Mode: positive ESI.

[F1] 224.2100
224.2130 Th / 100 = C13H26N3+ (precursor)
206.1167 Th / 32
182.1536 Th / 73
181.1696 Th / 33 = C11H21N2+ loss of C2H5N
167.1539 Th / 88 = C10H19N2+ loss of C3H7N
165.1379 Th / 22 = C10H17N2+ loss of C3H9N
165.0546 Th / 61
164.1432 Th / 68 = C11H18N+ loss of C2H8N2
125.1074 Th / 54 = C7H13N2+ loss of C6H13N
121.0648 Th / 21
Result: Ion C13H26N3+, likely [M+H]+ of C13H25N3; structure open. A better scan would help confirm this. Confidence 0.77. RT = 35.7 min

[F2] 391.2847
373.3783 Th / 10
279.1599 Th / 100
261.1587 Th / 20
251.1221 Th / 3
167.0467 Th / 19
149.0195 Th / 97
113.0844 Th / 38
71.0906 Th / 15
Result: Ion C24H39O4+, likely [M+H]+ of C24H38O4; structure open. Some main peaks are unassigned, so the spectrum may be mixed. RT = 36.9 min

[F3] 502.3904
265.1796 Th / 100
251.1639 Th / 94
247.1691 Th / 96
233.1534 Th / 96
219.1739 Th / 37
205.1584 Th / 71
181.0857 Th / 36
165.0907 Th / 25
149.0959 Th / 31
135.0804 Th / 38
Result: Ranked ion formulas (unconfirmed): C31H52NO4+ (score 0.52, explains 100%). Under C31H52NO4+: fragment formulas: 265.1796 C16H25O3+, 251.1639 C15H23O3+, 247.1691 C16H23O2+, 233.1534 C15H21O2+, 219.1739 C15H23O+, 205.1584 C14H21O+, 181.0857 C10H13O3+, 165.0907 C10H13O2+, 149.0959 C10H13O+, 135.0804 C9H11O+. RT = 35.9 min

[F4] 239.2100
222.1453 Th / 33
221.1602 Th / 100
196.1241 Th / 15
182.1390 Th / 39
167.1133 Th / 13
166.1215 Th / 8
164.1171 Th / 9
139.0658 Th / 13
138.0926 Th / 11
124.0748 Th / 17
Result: Ion formula C14H27N2O+; adduct and structure open. A better scan would help confirm this. Some main peaks are unassigned, so the spectrum may be mixed. RT = 35.5 min

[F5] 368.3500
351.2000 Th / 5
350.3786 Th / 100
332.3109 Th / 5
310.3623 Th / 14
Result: Ion formula C23H46NO2+; adduct and structure open. A better scan would help confirm this. Some main peaks are unassigned, so the spectrum may be mixed. RT = 38.7 min

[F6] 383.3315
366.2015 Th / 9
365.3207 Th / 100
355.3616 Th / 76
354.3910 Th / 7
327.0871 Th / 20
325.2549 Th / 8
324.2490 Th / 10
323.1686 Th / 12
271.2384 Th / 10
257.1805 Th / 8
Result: Tentative composition C27H43O+. RT = 36.8 min

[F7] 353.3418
324.3619 Th / 25
151.1480 Th / 32 = C11H19+
149.1325 Th / 37 = C11H17+
137.1325 Th / 39 = C10H17+
123.1168 Th / 67 = C9H15+
121.1011 Th / 30 = C9H13+
111.1168 Th / 57 = C8H15+
109.1012 Th / 100 = C8H13+
97.1012 Th / 71 = C7H13+
95.0856 Th / 79 = C7H11+
Result: Ion C23H45O2+, likely [M+H]+ of C23H44O2; structure open. Confidence 0.88. RT = 37.7 min

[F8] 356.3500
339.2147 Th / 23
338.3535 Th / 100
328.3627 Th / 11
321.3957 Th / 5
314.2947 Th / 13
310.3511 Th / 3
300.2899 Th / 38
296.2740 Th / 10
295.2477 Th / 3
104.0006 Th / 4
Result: Ion formula C22H46NO2+; adduct and structure open. A better scan would help confirm this. RT = 36.0 min

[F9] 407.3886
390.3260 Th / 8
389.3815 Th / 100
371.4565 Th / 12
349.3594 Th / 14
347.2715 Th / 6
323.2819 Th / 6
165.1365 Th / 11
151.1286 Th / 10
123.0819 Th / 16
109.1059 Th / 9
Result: Tentative composition C27H51O2+. RT = 36.1 min

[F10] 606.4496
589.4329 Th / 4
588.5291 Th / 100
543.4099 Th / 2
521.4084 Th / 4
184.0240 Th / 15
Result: Ion formula C32H65NO7P+; adduct and structure open. A better scan would help confirm this. Some main peaks are unassigned, so the spectrum may be mixed. RT = 38.2 min

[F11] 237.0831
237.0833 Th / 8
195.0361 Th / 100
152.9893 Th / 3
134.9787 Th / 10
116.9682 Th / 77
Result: Likely calcium adduct ion: CaC8H21O3S+. Confidence 0.93. RT = 36.9 min

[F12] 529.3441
529.3426 Th / 7 = C32H50O4P+ (precursor)
473.2813 Th / 47 = C28H42O4P+ loss of C4H8
417.2185 Th / 100 = C24H34O4P+
361.1564 Th / 16 = C20H26O4P+
Result: Tentative composition C32H50O4P+. Confidence 0.52. RT = 36.7 min

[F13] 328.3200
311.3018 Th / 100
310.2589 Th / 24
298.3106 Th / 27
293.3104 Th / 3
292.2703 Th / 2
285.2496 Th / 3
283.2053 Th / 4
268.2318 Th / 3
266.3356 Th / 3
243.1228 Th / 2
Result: Tentative composition C20H42NO2+. Some main peaks are unassigned, so the spectrum may be mixed. RT = 37.4 min

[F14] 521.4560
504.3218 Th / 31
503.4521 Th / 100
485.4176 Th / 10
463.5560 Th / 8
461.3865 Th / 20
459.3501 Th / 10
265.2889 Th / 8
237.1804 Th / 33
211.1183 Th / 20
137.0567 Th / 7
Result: Ion formula C33H61O4+; adduct and structure open. A better scan would help confirm this. RT = 38.3 min

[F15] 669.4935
669.4927 Th / 5 = C35H71N2NaO6P+ (precursor)
610.4199 Th / 50 = C32H62NNaO6P+ loss of C3H9N
486.4276 Th / 100
464.4465 Th / 3
446.4353 Th / 3
146.9818 Th / 17 = C2H5NaO4P+
Result: Tentative composition C35H71N2NaO6P+. Class: Sphingolipids. Confidence 0.60. RT = 38.2 min

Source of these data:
Organism or sample type: Homo sapiens
Instrument: LTQ Orbitrap Velos
Extract: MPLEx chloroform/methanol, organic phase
Treatment: mock infection
Time: 36 h
Material: primary human airway epithelial cells
Method: lipidomics, positive mode, LTQ Orbitrap Velos, HSS T3 column
Project: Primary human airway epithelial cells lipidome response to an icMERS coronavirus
